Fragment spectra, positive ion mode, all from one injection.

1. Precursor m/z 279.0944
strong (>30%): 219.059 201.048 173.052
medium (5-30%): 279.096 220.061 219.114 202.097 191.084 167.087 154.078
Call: Ion formula C18H16OP+; adduct and structure open. Retention 4.9 min.

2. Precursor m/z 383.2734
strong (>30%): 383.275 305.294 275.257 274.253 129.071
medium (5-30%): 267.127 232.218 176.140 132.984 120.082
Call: Fragments with one fitting formula: 129.071 C10H9+, 120.082 C8H10N+. Possible markers: 120.082 (phenylalanine immonium). Retention 5.5 min.

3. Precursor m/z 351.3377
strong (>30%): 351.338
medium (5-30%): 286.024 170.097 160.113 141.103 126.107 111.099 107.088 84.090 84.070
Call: Fragments with one fitting formula: 141.103 C7H13N2O+. Retention 6.1 min.

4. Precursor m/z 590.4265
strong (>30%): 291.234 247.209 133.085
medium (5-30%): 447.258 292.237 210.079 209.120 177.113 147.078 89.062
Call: Ion C31H60NO9+, likely [M+NH4]+ of C31H56O9; structure open. Confidence 0.75. Retention 6.7 min.
Assigned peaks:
- 291.234 C19H31O2+
- 447.258 C22H39O9+
Candidates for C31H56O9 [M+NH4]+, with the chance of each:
- 48% CCCCCCCCCc1ccc(OCCOCCOCCOCCOCCOCCOCCOCCO)cc1
- 4% CC(C)CCCCCCc1cccc(OCCOCCOCCOCCOCCOCCOCCOCCO)c1
- 48% other

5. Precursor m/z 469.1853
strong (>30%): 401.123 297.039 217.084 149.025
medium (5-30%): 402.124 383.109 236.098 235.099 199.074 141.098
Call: Precursor loses C5H8 to 401.123. Retention 6.9 min.

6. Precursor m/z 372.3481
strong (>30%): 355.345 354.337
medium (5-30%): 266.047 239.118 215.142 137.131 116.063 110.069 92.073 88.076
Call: Best ion formula, uncertain: C22H46NO3+. Retention 7.7 min.

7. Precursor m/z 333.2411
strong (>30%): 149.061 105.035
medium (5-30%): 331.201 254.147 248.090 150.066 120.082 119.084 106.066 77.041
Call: Fragments with one fitting formula: 106.066 C7H8N+. Retention 7.8 min.

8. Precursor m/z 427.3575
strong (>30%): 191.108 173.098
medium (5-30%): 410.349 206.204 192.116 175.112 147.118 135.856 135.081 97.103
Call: Best ion formula, uncertain: C29H47O2+. Some main peaks are unassigned, so the spectrum may be mixed. Retention 8.8 min.

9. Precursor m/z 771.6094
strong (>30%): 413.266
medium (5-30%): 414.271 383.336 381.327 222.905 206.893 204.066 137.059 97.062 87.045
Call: Fragments with one fitting formula: 87.045 C4H7O2+. Retention 9.1 min.

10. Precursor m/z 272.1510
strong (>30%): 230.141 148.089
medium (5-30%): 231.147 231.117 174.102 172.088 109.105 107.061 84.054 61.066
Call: Precursor loses C2H2O to 230.141. Retention 11.9 min.

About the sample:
Source: Porites
MS platform: maXis
Study design: Coral (Porites) samples were collected to allow 3D visualization of the coral metabolome.
Material: coral tissue
Data set: 3D Coral Metabolomics
